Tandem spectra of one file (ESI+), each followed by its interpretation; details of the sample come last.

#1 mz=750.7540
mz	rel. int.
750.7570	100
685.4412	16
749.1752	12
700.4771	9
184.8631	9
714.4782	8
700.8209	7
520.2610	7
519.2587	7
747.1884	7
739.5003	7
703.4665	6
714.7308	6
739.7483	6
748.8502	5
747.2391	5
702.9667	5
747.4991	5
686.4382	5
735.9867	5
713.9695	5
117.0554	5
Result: Losses from the precursor: 2 H2O to 714.7308. Fragments with one fitting formula: 117.0554 C5H9O3+. Observed at 410 s.

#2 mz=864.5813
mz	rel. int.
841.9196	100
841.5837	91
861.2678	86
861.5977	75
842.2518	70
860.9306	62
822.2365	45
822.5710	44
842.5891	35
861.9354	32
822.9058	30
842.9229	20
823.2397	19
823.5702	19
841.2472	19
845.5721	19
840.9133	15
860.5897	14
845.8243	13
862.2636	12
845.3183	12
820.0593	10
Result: Losses from the precursor: C2H2O to 822.5710. Observed at 547 s.

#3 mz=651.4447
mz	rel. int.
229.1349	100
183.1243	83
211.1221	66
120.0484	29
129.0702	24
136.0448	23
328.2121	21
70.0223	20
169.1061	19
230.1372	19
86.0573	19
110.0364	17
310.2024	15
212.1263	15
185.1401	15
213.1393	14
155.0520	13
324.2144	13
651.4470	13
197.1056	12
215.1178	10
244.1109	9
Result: Not annotated. Observed at 210 s.

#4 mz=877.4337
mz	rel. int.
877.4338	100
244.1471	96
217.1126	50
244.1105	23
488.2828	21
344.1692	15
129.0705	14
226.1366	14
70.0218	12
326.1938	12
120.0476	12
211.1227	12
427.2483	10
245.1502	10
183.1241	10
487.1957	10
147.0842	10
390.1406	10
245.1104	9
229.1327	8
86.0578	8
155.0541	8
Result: Unassigned. Observed at 199 s.

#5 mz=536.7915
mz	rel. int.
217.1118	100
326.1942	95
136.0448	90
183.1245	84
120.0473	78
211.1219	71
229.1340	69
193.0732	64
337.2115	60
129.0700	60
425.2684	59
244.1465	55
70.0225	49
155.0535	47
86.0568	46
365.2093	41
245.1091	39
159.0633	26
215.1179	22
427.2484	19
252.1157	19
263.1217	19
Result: Unassigned. Observed at 181 s.

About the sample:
Organism: Paenibacillus
MS platform: impact HD
Medium: Nutrient Broth
Material: bacterial culture extract
Time: 96 h
Data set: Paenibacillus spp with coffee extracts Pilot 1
Keywords: Paenibacillus, Coffee
Accession: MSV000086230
